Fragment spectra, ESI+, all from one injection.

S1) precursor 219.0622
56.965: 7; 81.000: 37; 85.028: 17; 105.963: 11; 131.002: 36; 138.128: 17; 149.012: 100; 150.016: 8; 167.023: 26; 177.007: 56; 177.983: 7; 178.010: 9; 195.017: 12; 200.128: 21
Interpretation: Low-mass fragments fit 85.028 C4H5O2+. RT = 112 s

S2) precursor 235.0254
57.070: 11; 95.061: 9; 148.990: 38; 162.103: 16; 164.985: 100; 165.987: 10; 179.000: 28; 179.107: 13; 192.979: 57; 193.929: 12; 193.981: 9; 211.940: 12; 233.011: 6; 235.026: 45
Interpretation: Likely iron adduct ion: FeC7H15O5+. A better scan would help confirm this. RT = 112 s

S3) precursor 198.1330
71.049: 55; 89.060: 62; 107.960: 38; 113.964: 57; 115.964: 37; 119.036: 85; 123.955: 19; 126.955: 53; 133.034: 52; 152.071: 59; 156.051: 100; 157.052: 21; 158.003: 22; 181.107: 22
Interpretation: Ion formula C7H20NO5+; adduct and structure open. Another ion of the same compound would help confirm this. RT = 113 s

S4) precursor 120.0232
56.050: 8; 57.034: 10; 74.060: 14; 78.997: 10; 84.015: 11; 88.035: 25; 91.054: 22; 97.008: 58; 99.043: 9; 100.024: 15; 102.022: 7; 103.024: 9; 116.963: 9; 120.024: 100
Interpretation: Low-mass fragments fit 57.034 C3H5O+, 56.050 C3H6N+. RT = 113 s

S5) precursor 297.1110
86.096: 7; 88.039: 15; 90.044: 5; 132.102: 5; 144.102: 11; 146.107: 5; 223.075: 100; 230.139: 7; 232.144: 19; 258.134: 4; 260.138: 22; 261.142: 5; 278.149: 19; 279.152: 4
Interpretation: Low-mass fragments fit 144.102 C7H14NO2+, 132.102 C6H14NO2+, 88.039 C3H6NO2+, 86.096 C5H12N+. RT = 114 s

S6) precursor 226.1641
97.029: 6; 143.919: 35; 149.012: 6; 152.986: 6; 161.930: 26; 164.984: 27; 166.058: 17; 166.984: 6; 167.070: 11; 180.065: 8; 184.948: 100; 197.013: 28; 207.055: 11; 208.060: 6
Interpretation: No annotation. RT = 119 s

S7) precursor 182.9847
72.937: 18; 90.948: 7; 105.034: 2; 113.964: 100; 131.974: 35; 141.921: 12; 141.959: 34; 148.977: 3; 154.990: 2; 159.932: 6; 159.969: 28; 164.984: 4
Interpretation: Likely inorganic or metal-containing ion. RT = 119 s

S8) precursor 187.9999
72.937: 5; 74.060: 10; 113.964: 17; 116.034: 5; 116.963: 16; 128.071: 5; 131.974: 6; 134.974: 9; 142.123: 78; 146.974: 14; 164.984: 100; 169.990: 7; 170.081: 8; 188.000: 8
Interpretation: Likely inorganic or metal-containing ion. RT = 120 s

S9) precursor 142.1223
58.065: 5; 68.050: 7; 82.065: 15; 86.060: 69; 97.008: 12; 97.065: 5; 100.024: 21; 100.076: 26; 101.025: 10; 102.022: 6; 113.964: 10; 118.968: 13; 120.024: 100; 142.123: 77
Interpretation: Ion formula C8H16NO+; adduct and structure open. RT = 125 s

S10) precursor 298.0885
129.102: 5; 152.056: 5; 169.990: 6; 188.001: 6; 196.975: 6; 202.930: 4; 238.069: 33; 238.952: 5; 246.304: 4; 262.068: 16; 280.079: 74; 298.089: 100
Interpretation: Best ion formula, uncertain: C11H17NNaO7+. RT = 125 s.
Peak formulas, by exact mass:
- m/z 298.089 precursor
- m/z 280.079 C11H15NNaO6+ (H2O lost)
- m/z 238.069 C9H13NNaO5+ (C2H4O2 lost)
Candidates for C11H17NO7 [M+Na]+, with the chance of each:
- CC(=O)NC1C(O)C=C(C=O)OC1C(O)C(O)CO 0.08
- C=CC(=O)N(C(C)=O)C1C(O)OC(CO)C(O)C1O 0.06
- CC(=O)NC1C(O)C=C(C(=O)O)OC1C(O)CCO (in silico) 0.05
- other 0.81

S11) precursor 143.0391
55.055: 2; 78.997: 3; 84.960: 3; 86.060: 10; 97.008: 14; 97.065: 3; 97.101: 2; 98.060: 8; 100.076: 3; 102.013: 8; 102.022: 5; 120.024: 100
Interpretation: Low-mass fragments fit 98.060 C5H8NO+. RT = 126 s

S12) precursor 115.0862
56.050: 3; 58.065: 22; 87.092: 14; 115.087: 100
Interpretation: [M+H]+ of C5H10N2O; best candidate, uncertain: 1,3-Dimethyl-2-imidazolidinone, CN1CCN(C)C1=O. RT = 127 s.
Peak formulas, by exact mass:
- m/z 115.087 precursor
- m/z 87.092 C4H11N2+ (CO lost)
- m/z 58.065 C3H8N+ (C2H3NO lost)
- m/z 56.050 C3H6N+ (C2H5NO lost)
Candidates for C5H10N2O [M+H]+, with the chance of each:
- 1,3-Dimethyl-2-imidazolidinone, CN1CCN(C)C1=O 0.68
- 1-methylpiperazin-2-one, CN1CCNCC1=O 0.07
- other 0.25

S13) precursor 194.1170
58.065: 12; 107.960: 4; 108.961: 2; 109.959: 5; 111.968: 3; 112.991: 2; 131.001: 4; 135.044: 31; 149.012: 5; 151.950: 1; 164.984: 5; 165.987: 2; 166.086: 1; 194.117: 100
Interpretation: C11H16NO2+; most likely C11H15NO2 as [M+H]+. No structure assigned. A better scan would help confirm this. RT = 128 s.
Peak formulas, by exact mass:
- m/z 194.117 precursor
- m/z 135.044 C8H7O2+ (C3H9N lost)
- m/z 58.065 C3H8N+ (C8H8O2 lost)
Candidates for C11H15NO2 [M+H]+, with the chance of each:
- 1,3-Benzodioxolylbutanamine, CCC(N)Cc1ccc2c(c1)OCO2 0.07
- CNC(C)Cc1cccc(C(=O)O)c1 (in silico) 0.03
- other 0.90

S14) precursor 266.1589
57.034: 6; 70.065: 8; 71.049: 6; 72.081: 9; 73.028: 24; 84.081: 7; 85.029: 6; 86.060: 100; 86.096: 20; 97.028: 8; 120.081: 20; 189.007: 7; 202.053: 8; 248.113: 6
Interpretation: Best ion formula, uncertain: C11H24NO6+. RT = 131 s.
Peak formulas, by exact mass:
- m/z 120.081 C8H10N+ (C3H14O6 lost)
- m/z 97.028 C5H5O2+ (C6H19NO4 lost)
- m/z 86.096 C5H12N+ (C6H12O6 lost)
- m/z 86.060 C4H8NO+ (C7H16O5 lost)
- m/z 85.029 C4H5O2+ (C7H19NO4 lost)
- m/z 84.081 C5H10N+ (C6H14O6 lost)
- m/z 73.028 C3H5O2+ (C8H19NO4 lost)
- m/z 72.081 C4H10N+ (C7H14O6 lost)
- m/z 71.049 C4H7O+ (C7H17NO5 lost)
- m/z 70.065 C4H8N+ (C7H16O6 lost)
- m/z 57.034 C3H5O+

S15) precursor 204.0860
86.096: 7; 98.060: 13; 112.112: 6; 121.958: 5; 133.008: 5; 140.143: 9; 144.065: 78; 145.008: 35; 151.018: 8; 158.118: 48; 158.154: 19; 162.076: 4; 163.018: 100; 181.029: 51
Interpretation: Ion formula C8H14NO5+; adduct and structure open. A better scan would help confirm this. Much of the strong signal is not assigned to this ion. RT = 131 s

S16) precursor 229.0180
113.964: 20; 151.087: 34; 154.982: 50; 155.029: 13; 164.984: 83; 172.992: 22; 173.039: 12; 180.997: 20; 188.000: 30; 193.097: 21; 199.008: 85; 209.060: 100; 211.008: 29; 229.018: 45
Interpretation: Likely iron adduct ion: FeC5H17O4S+. A better scan would help confirm this. RT = 132 s

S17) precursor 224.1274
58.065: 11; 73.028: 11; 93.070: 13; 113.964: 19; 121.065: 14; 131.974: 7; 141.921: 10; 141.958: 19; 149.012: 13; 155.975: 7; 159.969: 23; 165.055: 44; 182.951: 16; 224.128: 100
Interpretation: Best ion formula, uncertain: C12H18NO3+. A better scan would help confirm this. RT = 132 s

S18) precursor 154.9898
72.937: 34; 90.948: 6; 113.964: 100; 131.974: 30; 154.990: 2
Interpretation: Likely inorganic or metal-containing ion. RT = 134 s

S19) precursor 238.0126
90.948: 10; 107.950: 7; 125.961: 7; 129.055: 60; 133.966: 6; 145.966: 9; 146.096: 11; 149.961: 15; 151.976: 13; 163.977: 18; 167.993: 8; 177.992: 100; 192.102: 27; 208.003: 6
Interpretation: Likely inorganic or metal-containing ion. RT = 140 s

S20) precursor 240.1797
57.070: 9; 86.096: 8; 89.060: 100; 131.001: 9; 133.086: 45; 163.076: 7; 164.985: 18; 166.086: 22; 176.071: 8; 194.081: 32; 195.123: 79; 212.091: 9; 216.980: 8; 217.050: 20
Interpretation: C10H26NO5+; most likely C10H22O5 as [M+NH4]+. No structure assigned. Class: Organooxygen compounds. A better scan would help confirm this. RT = 141 s.
Peak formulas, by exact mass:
- m/z 195.123 C8H19O5+ (C2H7N lost)
- m/z 89.060 C4H9O2+ (C6H17NO3 lost)
- m/z 57.070 C4H9+ (C6H17NO5 lost)
Candidates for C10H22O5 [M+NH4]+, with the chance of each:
- 3,6,9,12-Tetraoxatetradecan-1-ol, CCOCCOCCOCCOCCO 0.39
- other 0.61

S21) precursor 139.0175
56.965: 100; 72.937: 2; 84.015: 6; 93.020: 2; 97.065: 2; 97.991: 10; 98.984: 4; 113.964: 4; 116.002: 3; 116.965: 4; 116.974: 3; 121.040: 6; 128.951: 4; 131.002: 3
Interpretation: Likely calcium adduct ion: CaC4H7N2O+. RT = 141 s

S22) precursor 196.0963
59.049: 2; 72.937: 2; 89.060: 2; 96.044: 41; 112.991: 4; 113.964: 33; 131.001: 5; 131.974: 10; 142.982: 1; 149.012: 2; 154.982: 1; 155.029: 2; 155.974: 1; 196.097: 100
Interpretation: Best ion formula, uncertain: C10H14NO3+. The call may need more than this one scan. RT = 142 s

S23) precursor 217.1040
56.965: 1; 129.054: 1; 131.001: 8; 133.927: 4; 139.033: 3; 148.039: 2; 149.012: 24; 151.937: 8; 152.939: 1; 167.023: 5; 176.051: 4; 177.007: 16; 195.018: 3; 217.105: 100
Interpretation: Ion formula C8H18NaO5+; adduct and structure open. Another ion of the same compound would help confirm this. RT = 142 s

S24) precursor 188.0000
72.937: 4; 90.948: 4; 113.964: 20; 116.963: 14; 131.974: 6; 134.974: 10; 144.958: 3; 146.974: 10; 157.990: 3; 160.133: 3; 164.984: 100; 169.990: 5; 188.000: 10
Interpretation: Likely inorganic or metal-containing ion. RT = 143 s

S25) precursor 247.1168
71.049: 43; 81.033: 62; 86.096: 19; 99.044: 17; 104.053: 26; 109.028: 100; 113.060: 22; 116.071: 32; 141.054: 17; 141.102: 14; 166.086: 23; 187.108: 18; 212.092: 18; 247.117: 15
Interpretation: Low-mass fragments fit 166.086 C9H12NO2+, 141.102 C7H13N2O+, 141.054 C7H9O3+, 116.071 C5H10NO2+, 113.060 C6H9O2+, 99.044 C5H7O2+, 86.096 C5H12N+, 81.033 C5H5O+, 71.049 C4H7O+. Often a marker: 86.096 (leucine or isoleucine immonium); isomers are possible. RT = 143 s

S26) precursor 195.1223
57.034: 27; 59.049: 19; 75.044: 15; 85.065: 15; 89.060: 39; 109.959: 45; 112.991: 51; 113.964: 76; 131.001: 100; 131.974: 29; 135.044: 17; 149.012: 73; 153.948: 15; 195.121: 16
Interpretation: Best ion formula, uncertain: C8H19O5+. Much of the strong signal is not assigned to this ion. RT = 144 s

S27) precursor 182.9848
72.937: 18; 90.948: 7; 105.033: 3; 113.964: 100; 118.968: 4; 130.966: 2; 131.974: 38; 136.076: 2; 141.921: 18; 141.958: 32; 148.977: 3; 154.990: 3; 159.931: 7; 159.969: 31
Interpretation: Likely inorganic or metal-containing ion. RT = 146 s

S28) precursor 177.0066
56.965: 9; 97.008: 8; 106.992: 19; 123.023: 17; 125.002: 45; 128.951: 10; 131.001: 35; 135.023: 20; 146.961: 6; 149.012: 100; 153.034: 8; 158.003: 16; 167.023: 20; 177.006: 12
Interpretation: Likely calcium adduct ion: CaC5H8NO2Na+. RT = 147 s

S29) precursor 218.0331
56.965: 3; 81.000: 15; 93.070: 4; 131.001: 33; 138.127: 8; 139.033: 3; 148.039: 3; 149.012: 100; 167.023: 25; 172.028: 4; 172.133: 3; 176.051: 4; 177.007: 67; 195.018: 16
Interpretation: Likely metal adduct ion. RT = 147 s

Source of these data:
Source: Varecia variegata
MS platform: Q Exactive
Material: feces
Method: LC-MS/MS, Q Exactive, DDA
Extract: 50% methanol
Title: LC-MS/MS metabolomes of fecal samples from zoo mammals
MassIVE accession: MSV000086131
